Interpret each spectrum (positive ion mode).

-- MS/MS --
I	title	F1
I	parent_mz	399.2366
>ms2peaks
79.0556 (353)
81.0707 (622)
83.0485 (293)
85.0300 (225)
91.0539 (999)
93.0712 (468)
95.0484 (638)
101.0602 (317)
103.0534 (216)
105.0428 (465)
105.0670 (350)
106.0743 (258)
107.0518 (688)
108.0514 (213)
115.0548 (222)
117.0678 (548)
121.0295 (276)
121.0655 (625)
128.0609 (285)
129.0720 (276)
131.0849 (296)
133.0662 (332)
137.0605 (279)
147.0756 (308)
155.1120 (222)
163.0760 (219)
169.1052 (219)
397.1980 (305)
Best ion formula, uncertain: C21H35O7+. This ion alone may not settle the call. RT 3.1 min.
Peak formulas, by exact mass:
- 163.0760 C10H11O2+
- 137.0605 C8H9O2+
- 133.0662 C9H9O+
- 131.0849 C10H11+
- 129.0720 C10H9+
- 121.0655 C8H9O+
- 121.0295 C7H5O2+
- 115.0548 C9H7+
- 103.0534 C8H7+
- 101.0602 C5H9O2+
- 95.0484 C6H7O+
- 93.0712 C7H9+
- 91.0539 C7H7+
- 85.0300 C4H5O2+
- 83.0485 C5H7O+
- 81.0707 C6H9+
- 79.0556 C6H7+

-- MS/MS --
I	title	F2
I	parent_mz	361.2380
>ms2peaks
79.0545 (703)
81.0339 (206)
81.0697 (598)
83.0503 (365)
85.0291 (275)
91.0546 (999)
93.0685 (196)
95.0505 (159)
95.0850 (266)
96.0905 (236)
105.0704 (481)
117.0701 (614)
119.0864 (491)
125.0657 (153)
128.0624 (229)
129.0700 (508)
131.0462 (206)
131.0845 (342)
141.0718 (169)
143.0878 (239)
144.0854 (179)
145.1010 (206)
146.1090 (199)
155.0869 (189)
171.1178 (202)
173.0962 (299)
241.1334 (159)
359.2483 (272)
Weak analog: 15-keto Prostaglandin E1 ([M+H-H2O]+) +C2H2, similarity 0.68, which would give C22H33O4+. Formula candidates: C22H33O4+ 0.54. If C22H33O4+: fragment formulas: 173.0962 C12H13O+, 171.1178 C13H15+, 155.0869 C12H11+, 145.1010 C11H13+, 141.0718 C11H9+, 131.0845 C10H11+, 129.0700 C10H9+, 119.0864 C9H11+, 117.0701 C9H9+, 105.0704 C8H9+, 95.0850 C7H11+, 95.0505 C6H7O+, 93.0685 C7H9+, 91.0546 C7H7+, 85.0291 C4H5O2+, 83.0503 C5H7O+, 81.0697 C6H9+, 81.0339 C5H5O+, 79.0545 C6H7+. RT 3.5 min.

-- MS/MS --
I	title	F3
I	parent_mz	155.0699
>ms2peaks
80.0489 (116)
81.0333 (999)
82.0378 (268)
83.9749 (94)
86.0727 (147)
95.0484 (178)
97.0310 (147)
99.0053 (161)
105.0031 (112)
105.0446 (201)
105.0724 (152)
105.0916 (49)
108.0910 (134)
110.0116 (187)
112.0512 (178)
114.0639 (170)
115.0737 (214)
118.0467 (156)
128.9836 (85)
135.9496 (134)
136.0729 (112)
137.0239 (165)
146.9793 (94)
C8H11O3+; most likely C8H10O3 as [M+H]+. No structure assigned. Much of the strong signal is not assigned to this ion. RT 1.7 min.

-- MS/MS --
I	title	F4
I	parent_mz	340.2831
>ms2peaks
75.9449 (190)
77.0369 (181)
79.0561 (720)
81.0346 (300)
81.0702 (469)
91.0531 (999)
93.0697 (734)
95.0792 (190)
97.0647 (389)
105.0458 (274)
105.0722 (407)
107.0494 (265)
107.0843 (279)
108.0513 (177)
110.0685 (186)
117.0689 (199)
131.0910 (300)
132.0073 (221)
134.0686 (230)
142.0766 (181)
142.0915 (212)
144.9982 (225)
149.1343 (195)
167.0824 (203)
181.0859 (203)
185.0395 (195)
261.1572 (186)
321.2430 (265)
The ion is C20H38NO3+. A better scan would help confirm this. RT 3.6 min.
Peak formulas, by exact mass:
- 181.0859 C10H13O3+
- 149.1343 C11H17+
- 117.0689 C9H9+
- 107.0843 C8H11+
- 107.0494 C7H7O+
- 97.0647 C6H9O+
- 93.0697 C7H9+
- 91.0531 C7H7+
- 81.0702 C6H9+
- 81.0346 C5H5O+
- 79.0561 C6H7+
- 77.0369 C6H5+

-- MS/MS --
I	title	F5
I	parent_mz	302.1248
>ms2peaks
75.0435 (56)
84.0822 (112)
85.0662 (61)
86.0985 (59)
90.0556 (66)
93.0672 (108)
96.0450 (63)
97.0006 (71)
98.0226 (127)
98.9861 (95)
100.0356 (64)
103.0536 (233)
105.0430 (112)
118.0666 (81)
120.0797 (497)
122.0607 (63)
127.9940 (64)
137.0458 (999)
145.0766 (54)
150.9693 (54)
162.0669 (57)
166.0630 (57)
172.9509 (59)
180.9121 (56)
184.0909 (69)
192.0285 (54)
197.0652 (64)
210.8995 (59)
Best ion formula, uncertain: C14H16N5O3+. A better scan would help confirm this. RT 0.8 min.
Peak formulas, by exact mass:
- 197.0652 C7H9N4O3+
- 162.0669 C8H8N3O+
- 145.0766 C9H9N2+
- 137.0458 C5H5N4O+
- 122.0607 C7H8NO+
- 120.0797 C8H10N+
- 118.0666 C8H8N+
- 103.0536 C8H7+
- 96.0450 C5H6NO+
- 93.0672 C2H9N2O2+
- 90.0556 C3H8NO2+
- 85.0662 C5H9O+
- 84.0822 C5H10N+
- 75.0435 C3H7O2+

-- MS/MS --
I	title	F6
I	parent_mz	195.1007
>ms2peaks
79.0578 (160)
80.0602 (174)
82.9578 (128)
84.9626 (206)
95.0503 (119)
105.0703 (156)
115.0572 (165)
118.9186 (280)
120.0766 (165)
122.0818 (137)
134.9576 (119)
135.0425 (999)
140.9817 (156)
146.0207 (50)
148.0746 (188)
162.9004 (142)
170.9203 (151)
Formula candidates: C11H15O3+ 0.17. RT 1.2 min.

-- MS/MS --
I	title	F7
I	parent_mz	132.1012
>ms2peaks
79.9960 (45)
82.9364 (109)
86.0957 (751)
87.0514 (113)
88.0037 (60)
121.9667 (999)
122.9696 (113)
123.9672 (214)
The ion is C6H14NO2+. A better scan would help confirm this. Much of the strong signal is not assigned to this ion. RT 5.6 min.

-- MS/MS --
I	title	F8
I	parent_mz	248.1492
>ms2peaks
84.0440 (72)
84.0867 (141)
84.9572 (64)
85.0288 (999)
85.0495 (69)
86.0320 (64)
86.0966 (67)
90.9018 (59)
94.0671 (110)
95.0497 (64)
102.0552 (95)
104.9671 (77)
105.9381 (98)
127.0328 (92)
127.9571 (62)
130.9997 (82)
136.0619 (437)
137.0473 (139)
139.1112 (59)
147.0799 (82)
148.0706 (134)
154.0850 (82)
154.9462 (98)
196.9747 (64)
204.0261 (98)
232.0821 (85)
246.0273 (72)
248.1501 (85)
A weak lead: CAR 4:0;O, C11H21NO5, [M+H]+. RT 0.8 min.
Peak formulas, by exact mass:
- 248.1501 C11H22NO5+ precursor
- 154.0850 C8H12NO2+
- 147.0799 C10H11O+
- 139.1112 C9H15O+
- 136.0619 C4H10NO4+
- 102.0552 C4H8NO2+
- 95.0497 C6H7O+
- 94.0671 C6H8N+
- 86.0966 C5H12N+
- 85.0288 C4H5O2+
- 84.0440 C4H6NO+

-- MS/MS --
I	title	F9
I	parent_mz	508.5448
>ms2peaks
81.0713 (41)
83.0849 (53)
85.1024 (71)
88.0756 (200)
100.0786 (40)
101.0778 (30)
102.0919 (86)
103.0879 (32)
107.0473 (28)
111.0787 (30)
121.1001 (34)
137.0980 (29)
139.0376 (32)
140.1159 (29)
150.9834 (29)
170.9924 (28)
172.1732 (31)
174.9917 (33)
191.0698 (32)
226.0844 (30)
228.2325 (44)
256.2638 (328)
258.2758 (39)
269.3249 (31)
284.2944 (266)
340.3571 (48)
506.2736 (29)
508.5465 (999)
C34H70NO+; most likely C34H69NO as [M+H]+. No structure assigned. RT 5.3 min.
Possible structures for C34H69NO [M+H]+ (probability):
- 30% N-octadecylhexadecanamide, CCCCCCCCCCCCCCCCCCNC(=O)CCCCCCCCCCCCCCC
- 13% N-hexadecyloctadecanamide, CCCCCCCCCCCCCCCCCC(=O)NCCCCCCCCCCCCCCCC
- 57% not listed
Peak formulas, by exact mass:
- 508.5465 C34H70NO+ precursor
- 340.3571 C22H46NO+
- 284.2944 C18H38NO+
- 256.2638 C16H34NO+
- 228.2325 C14H30NO+
- 121.1001 C9H13+
- 102.0919 C5H12NO+
- 88.0756 C4H10NO+
- 85.1024 C6H13+
- 83.0849 C6H11+
- 81.0713 C6H9+

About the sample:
Species: Mus musculus
Instrument: maXis
Health: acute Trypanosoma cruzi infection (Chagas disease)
Material: heart tissue
Dataset: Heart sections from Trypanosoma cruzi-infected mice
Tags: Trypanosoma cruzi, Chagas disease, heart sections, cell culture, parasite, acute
